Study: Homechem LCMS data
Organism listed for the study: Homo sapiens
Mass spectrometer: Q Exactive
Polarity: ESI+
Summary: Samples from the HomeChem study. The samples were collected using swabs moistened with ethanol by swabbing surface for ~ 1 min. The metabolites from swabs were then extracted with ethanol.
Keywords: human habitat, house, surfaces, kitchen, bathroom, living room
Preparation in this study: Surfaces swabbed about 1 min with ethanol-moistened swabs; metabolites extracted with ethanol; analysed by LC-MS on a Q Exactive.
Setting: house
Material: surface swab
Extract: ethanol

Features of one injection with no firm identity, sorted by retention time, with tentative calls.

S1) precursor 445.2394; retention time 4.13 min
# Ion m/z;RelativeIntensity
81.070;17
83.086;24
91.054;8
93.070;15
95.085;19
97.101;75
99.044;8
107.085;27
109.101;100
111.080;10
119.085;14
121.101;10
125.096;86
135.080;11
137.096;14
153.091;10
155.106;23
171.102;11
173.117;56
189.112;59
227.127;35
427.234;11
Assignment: Ion C22H37O9+, likely [M+H]+ of C22H36O9; structure open.
Fragment ions: 427.234: C22H35O8+ (H2O lost); 227.127: C12H19O4+; 189.112: C9H17O4+; 173.117: C9H17O3+; 171.102: C9H15O3+; 155.106: C9H15O2+; 153.091: C9H13O2+; 137.096: C9H13O+; 119.085: C9H11+; 111.080: C7H11O+; 109.101: C8H13+; 107.085: C8H11+; 99.044: C5H7O2+; 97.101: C7H13+; 95.085: C7H11+; 93.070: C7H9+; 91.054: C7H7+; 83.086: C6H11+; 81.070: C6H9+

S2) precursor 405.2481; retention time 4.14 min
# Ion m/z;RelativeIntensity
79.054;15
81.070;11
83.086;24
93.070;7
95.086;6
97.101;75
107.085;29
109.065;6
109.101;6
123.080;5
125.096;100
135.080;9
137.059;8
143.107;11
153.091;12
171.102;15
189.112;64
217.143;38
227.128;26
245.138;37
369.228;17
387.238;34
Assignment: Best ion formula, uncertain: C20H37O8+.
Fragment ions: 387.238: C20H35O7+ (H2O lost); 369.228: C20H33O6+ (2 H2O lost); 245.138: C12H21O5+; 227.128: C12H19O4+; 217.143: C11H21O4+; 189.112: C9H17O4+; 171.102: C9H15O3+; 153.091: C9H13O2+; 143.107: C8H15O2+; 137.059: C8H9O2+; 109.101: C8H13+; 109.065: C7H9O+; 107.085: C8H11+; 97.101: C7H13+; 95.086: C7H11+; 93.070: C7H9+; 83.086: C6H11+; 81.070: C6H9+; 79.054: C6H7+

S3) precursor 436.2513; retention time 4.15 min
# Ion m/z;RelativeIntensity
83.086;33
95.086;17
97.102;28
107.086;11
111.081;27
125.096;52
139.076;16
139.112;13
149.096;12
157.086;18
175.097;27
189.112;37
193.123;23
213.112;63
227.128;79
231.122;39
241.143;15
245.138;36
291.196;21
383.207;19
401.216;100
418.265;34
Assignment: Best ion formula, uncertain: C20H38NO9+.
Fragment ions: 401.216: C20H33O8+ (H2O + NH3 lost); 383.207: C20H31O7+ (2 H2O + NH3 lost); 291.196: C18H27O3+; 245.138: C12H21O5+; 241.143: C13H21O4+; 231.122: C11H19O5+; 227.128: C12H19O4+; 213.112: C11H17O4+; 193.123: C12H17O2+; 189.112: C9H17O4+; 175.097: C8H15O4+; 157.086: C8H13O3+; 149.096: C10H13O+; 139.112: C9H15O+; 139.076: C8H11O2+; 111.081: C7H11O+; 107.086: C8H11+; 97.102: C7H13+; 95.086: C7H11+; 83.086: C6H11+

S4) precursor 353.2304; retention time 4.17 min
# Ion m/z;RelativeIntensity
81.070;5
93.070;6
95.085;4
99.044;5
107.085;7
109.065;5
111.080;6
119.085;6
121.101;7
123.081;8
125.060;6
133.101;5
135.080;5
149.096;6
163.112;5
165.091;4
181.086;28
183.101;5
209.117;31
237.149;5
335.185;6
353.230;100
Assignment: Best ion formula, uncertain: C20H33O5+. Another ion of the same compound would help confirm this.
Fragment ions: 353.230: C20H33O5+ (precursor); 237.149: C14H21O3+; 209.117: C12H17O3+; 183.101: C10H15O3+; 181.086: C10H13O3+; 165.091: C10H13O2+; 163.112: C11H15O+; 149.096: C10H13O+; 133.101: C10H13+; 125.060: C7H9O2+; 119.085: C9H11+; 111.080: C7H11O+; 109.065: C7H9O+; 107.085: C8H11+; 99.044: C5H7O2+; 95.085: C7H11+; 93.070: C7H9+; 81.070: C6H9+

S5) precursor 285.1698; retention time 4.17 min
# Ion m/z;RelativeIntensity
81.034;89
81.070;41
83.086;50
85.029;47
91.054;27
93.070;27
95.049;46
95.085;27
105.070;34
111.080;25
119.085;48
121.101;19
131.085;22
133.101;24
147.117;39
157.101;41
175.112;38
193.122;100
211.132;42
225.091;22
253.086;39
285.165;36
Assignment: Ion C15H25O5+, likely [M+H]+ of C15H24O5; structure open.
Ranked candidates for C15H24O5 [M+H]+: O=C(CCCCCCCc1ccco1)OCC(O)CO (in silico) 11%; CCC=CCC1C(=O)CCC1CC(=O)OCC(O)CO 10%; not listed 79%
Fragment ions: 211.132: C12H19O3+ (C3H6O2 lost); 193.122: C12H17O2+ (C3H8O3 lost); 175.112: C12H15O+; 157.101: C12H13+; 147.117: C11H15+; 133.101: C10H13+; 131.085: C10H11+; 119.085: C9H11+; 111.080: C7H11O+; 105.070: C8H9+; 95.085: C7H11+; 95.049: C6H7O+; 93.070: C7H9+; 91.054: C7H7+; 85.029: C4H5O2+; 83.086: C6H11+; 81.070: C6H9+; 81.034: C5H5O+

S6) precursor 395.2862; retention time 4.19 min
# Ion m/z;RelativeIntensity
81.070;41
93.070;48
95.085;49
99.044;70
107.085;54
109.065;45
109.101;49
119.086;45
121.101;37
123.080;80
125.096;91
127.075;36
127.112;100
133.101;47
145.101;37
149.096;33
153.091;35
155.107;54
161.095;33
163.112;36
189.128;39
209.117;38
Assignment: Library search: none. No formula scored well. Small ions: 163.112 C11H15O+, 155.107 C9H15O2+, 149.096 C10H13O+, 145.101 C11H13+, 133.101 C10H13+, 119.086 C9H11+, 109.101 C8H13+, 107.085 C8H11+, 99.044 C5H7O2+, 95.085 C7H11+, 93.070 C7H9+, 81.070 C6H9+.

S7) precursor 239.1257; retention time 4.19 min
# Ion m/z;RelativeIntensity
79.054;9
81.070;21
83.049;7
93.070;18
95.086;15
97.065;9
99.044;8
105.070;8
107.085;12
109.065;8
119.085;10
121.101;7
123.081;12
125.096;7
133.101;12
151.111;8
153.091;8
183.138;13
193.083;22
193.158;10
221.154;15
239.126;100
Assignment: Best ion formula, uncertain: C11H20NaO4+. Another ion of the same compound would help confirm this.
Fragment ions: 239.126: C11H20NaO4+ (precursor); 193.083: C9H14NaO3+ (C2H6O lost); 153.091: C9H13O2+ (C2H7NaO2 lost); 151.111: C10H15O+ (CH5NaO3 lost); 133.101: C10H13+; 119.085: C9H11+; 109.065: C7H9O+; 107.085: C8H11+; 105.070: C8H9+; 99.044: C5H7O2+; 97.065: C6H9O+; 95.086: C7H11+; 93.070: C7H9+; 83.049: C5H7O+; 81.070: C6H9+; 79.054: C6H7+

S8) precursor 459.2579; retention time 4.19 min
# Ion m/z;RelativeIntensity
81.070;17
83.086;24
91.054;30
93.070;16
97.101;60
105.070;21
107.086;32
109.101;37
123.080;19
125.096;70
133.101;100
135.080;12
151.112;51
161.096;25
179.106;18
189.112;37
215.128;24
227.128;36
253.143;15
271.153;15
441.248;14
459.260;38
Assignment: Best ion formula, uncertain: C23H39O9+.
Fragment ions: 459.260: C23H39O9+ (precursor); 441.248: C23H37O8+ (H2O lost); 271.153: C14H23O5+; 253.143: C14H21O4+; 227.128: C12H19O4+; 215.128: C11H19O4+; 189.112: C9H17O4+; 179.106: C11H15O2+; 161.096: C11H13O+; 151.112: C10H15O+; 133.101: C10H13+; 109.101: C8H13+; 107.086: C8H11+; 105.070: C8H9+; 97.101: C7H13+; 93.070: C7H9+; 91.054: C7H7+; 83.086: C6H11+; 81.070: C6H9+

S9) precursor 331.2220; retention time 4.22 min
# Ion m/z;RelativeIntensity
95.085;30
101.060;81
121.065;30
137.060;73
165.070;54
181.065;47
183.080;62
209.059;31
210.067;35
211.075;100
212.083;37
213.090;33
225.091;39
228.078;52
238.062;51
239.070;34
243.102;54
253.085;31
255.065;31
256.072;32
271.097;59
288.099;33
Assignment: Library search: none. No formula scored well. Small ions: 121.065 C8H9O+, 101.060 C5H9O2+, 95.085 C7H11+.

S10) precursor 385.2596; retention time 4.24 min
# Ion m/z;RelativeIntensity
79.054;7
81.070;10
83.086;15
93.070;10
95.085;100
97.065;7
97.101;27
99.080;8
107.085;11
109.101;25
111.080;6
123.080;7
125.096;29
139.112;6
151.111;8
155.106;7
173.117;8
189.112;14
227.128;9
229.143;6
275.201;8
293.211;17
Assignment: Best ion formula, uncertain: C21H37O6+.
Fragment ions: 293.211: C18H29O3+ (C3H8O3 lost); 275.201: C18H27O2+; 229.143: C12H21O4+; 227.128: C12H19O4+; 189.112: C9H17O4+; 173.117: C9H17O3+; 155.106: C9H15O2+; 151.111: C10H15O+; 139.112: C9H15O+; 111.080: C7H11O+; 109.101: C8H13+; 107.085: C8H11+; 99.080: C6H11O+; 97.101: C7H13+; 97.065: C6H9O+; 95.085: C7H11+; 93.070: C7H9+; 83.086: C6H11+; 81.070: C6H9+; 79.054: C6H7+

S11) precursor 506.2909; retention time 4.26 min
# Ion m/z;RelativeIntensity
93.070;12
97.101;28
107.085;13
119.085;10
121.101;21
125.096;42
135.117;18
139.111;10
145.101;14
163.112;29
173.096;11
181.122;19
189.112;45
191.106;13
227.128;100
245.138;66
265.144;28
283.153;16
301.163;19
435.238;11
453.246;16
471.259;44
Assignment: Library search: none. Candidate ion formulas, none certain: C28H44NO5S+ 0.15. Small ions: 163.112 C11H15O+, 145.101 C11H13+, 135.117 C10H15+, 119.085 C9H11+, 107.085 C8H11+, 97.101 C7H13+, 93.070 C7H9+.

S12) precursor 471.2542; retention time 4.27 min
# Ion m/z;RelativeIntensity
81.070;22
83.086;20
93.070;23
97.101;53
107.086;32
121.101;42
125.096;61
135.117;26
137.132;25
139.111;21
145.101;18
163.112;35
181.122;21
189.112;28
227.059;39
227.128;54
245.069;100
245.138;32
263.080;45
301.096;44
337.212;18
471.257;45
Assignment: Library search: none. No formula scored well. Small ions: 163.112 C11H15O+, 145.101 C11H13+, 137.132 C10H17+, 135.117 C10H15+, 107.086 C8H11+, 97.101 C7H13+, 93.070 C7H9+, 83.086 C6H11+, 81.070 C6H9+.

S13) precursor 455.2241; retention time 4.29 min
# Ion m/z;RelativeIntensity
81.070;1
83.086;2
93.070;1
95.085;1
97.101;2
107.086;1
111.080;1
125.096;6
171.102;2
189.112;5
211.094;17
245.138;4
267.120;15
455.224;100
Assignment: Best ion formula, uncertain: C21H36NaO9+.
Fragment ions: 455.224: C21H36NaO9+ (precursor); 267.120: C12H20NaO5+; 245.138: C12H21O5+; 211.094: C9H16NaO4+; 189.112: C9H17O4+; 171.102: C9H15O3+; 111.080: C7H11O+; 107.086: C8H11+; 97.101: C7H13+; 95.085: C7H11+; 93.070: C7H9+; 83.086: C6H11+; 81.070: C6H9+

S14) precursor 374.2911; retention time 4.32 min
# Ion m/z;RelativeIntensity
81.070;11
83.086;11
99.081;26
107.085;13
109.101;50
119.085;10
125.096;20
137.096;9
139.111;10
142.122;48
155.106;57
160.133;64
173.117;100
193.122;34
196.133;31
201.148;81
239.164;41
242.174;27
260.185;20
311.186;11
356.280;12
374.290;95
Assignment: Best ion formula, uncertain: C20H40NO5+.
Fragment ions: 374.290: C20H40NO5+ (precursor); 356.280: C20H38NO4+ (H2O lost); 260.185: C13H26NO4+; 242.174: C13H24NO3+; 201.148: C11H21O3+; 196.133: C11H18NO2+; 193.122: C12H17O2+; 173.117: C9H17O3+; 160.133: C8H18NO2+; 155.106: C9H15O2+; 142.122: C8H16NO+; 139.111: C9H15O+; 137.096: C9H13O+; 119.085: C9H11+; 109.101: C8H13+; 107.085: C8H11+; 99.081: C6H11O+; 83.086: C6H11+; 81.070: C6H9+

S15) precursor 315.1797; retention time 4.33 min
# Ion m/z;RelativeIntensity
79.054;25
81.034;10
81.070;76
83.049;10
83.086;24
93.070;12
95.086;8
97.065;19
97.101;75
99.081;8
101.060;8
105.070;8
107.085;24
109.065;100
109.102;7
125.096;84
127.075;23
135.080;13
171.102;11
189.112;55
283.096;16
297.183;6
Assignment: Ion C16H27O6+, likely [M+H]+ of C16H26O6; structure open.
Fragment ions: 189.112: C9H17O4+; 171.102: C9H15O3+; 127.075: C7H11O2+; 109.102: C8H13+; 109.065: C7H9O+; 107.085: C8H11+; 105.070: C8H9+; 101.060: C5H9O2+; 99.081: C6H11O+; 97.101: C7H13+; 97.065: C6H9O+; 95.086: C7H11+; 93.070: C7H9+; 83.086: C6H11+; 83.049: C5H7O+; 81.070: C6H9+; 81.034: C5H5O+; 79.054: C6H7+

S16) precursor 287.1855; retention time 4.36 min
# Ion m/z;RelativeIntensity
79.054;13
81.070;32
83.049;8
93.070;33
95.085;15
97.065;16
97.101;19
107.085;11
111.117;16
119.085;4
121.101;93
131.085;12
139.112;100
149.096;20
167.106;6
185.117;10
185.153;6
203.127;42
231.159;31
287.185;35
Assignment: Ion C15H27O5+, likely [M+H]+ of C15H26O5; structure open.
Fragment ions: 287.185: C15H27O5+ (precursor); 231.159: C12H23O4+ (C3H4O lost); 203.127: C10H19O4+ (C5H8O lost); 185.153: C11H21O2+; 185.117: C10H17O3+; 167.106: C10H15O2+; 149.096: C10H13O+; 139.112: C9H15O+; 131.085: C10H11+; 119.085: C9H11+; 111.117: C8H15+; 107.085: C8H11+; 97.101: C7H13+; 97.065: C6H9O+; 95.085: C7H11+; 93.070: C7H9+; 83.049: C5H7O+; 81.070: C6H9+; 79.054: C6H7+

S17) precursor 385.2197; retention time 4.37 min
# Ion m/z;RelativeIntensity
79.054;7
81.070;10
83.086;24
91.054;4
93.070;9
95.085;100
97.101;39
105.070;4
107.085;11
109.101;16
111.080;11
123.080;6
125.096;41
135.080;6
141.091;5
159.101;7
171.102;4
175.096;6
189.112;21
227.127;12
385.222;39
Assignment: Best ion formula, uncertain: C20H33O7+. Another ion of the same compound would help confirm this.
Fragment ions: 385.222: C20H33O7+ (precursor); 227.127: C12H19O4+; 189.112: C9H17O4+; 175.096: C8H15O4+; 171.102: C9H15O3+; 159.101: C8H15O3+; 141.091: C8H13O2+; 111.080: C7H11O+; 109.101: C8H13+; 107.085: C8H11+; 105.070: C8H9+; 97.101: C7H13+; 95.085: C7H11+; 93.070: C7H9+; 91.054: C7H7+; 83.086: C6H11+; 81.070: C6H9+; 79.054: C6H7+

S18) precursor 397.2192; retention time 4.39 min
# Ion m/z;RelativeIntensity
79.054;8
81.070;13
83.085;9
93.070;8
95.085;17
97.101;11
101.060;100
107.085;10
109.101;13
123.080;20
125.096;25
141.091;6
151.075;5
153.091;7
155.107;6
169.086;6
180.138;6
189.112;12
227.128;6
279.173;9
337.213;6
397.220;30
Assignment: Best ion formula, uncertain: C19H34NaO7+. Another ion of the same compound would help confirm this.
Fragment ions: 397.220: C19H34NaO7+ (precursor); 227.128: C12H19O4+; 189.112: C9H17O4+; 169.086: C9H13O3+; 155.107: C9H15O2+; 153.091: C9H13O2+; 151.075: C9H11O2+; 141.091: C8H13O2+; 109.101: C8H13+; 107.085: C8H11+; 101.060: C5H9O2+; 97.101: C7H13+; 95.085: C7H11+; 93.070: C7H9+; 83.085: C6H11+; 81.070: C6H9+; 79.054: C6H7+

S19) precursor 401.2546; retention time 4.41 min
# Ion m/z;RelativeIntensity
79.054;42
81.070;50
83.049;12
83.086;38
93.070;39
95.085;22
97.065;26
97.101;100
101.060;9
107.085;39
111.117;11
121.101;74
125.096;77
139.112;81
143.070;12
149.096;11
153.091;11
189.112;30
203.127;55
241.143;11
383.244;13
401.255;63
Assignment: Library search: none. Candidate ion formulas, none certain: C21H37O7+ 0.62; C20H38N2O4P+ 0.09. Top candidate: [M+H]+ of C21H36O7. Under C21H37O7+: main product ions: 383.244 C21H35O6+, 241.143 C13H21O4+, 203.127 C10H19O4+, 189.112 C9H17O4+, 153.091 C9H13O2+, 149.096 C10H13O+, 143.070 C7H11O3+, 139.112 C9H15O+, 111.117 C8H15+, 107.085 C8H11+, 101.060 C5H9O2+, 97.101 C7H13+, 97.065 C6H9O+, 95.085 C7H11+, 93.070 C7H9+, 83.086 C6H11+, 83.049 C5H7O+, 81.070 C6H9+, 79.054 C6H7+. Precursor loses H2O to 383.244.

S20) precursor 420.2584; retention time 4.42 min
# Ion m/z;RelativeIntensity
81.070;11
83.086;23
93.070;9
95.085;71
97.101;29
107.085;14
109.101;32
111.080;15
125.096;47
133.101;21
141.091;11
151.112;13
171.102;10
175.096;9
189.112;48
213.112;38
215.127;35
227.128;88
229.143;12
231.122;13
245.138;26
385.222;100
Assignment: Best ion formula, uncertain: C20H38NO8+.
Fragment ions: 385.222: C20H33O7+ (H2O + NH3 lost); 245.138: C12H21O5+; 231.122: C11H19O5+; 229.143: C12H21O4+; 227.128: C12H19O4+; 215.127: C11H19O4+; 213.112: C11H17O4+; 189.112: C9H17O4+; 175.096: C8H15O4+; 171.102: C9H15O3+; 151.112: C10H15O+; 141.091: C8H13O2+; 133.101: C10H13+; 111.080: C7H11O+; 109.101: C8H13+; 107.085: C8H11+; 97.101: C7H13+; 95.085: C7H11+; 93.070: C7H9+; 83.086: C6H11+; 81.070: C6H9+

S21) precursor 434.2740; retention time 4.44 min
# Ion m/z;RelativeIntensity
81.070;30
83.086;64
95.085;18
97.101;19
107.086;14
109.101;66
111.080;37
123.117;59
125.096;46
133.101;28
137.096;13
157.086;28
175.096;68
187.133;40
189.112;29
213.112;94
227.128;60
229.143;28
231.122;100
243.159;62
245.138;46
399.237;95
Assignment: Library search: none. Candidate ion formulas, none certain: C21H40NO8+ 0.77. Under C21H40NO8+: fragments: 399.237 C21H35O7+, 245.138 C12H21O5+, 243.159 C13H23O4+, 231.122 C11H19O5+, 229.143 C12H21O4+, 227.128 C12H19O4+, 213.112 C11H17O4+, 189.112 C9H17O4+, 187.133 C10H19O3+, 175.096 C8H15O4+, 157.086 C8H13O3+, 137.096 C9H13O+, 133.101 C10H13+, 123.117 C9H15+, 111.080 C7H11O+, 109.101 C8H13+, 107.086 C8H11+, 97.101 C7H13+, 95.085 C7H11+, 83.086 C6H11+, 81.070 C6H9+. Precursor loses H2O + NH3 to 399.237.

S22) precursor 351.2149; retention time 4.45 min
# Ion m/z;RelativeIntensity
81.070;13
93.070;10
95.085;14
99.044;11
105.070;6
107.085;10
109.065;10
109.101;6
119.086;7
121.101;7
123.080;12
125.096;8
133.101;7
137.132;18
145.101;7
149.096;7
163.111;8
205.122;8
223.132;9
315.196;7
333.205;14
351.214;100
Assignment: Ion C20H31O5+, likely [M+H]+ of C20H30O5; structure open. This scan alone may not settle the call.
Fragment ions: 351.214: C20H31O5+ (precursor); 333.205: C20H29O4+ (H2O lost); 315.196: C20H27O3+ (2 H2O lost); 223.132: C13H19O3+; 205.122: C13H17O2+; 163.111: C11H15O+; 149.096: C10H13O+; 145.101: C11H13+; 137.132: C10H17+; 133.101: C10H13+; 119.086: C9H11+; 109.101: C8H13+; 109.065: C7H9O+; 107.085: C8H11+; 105.070: C8H9+; 99.044: C5H7O2+; 95.085: C7H11+; 93.070: C7H9+; 81.070: C6H9+
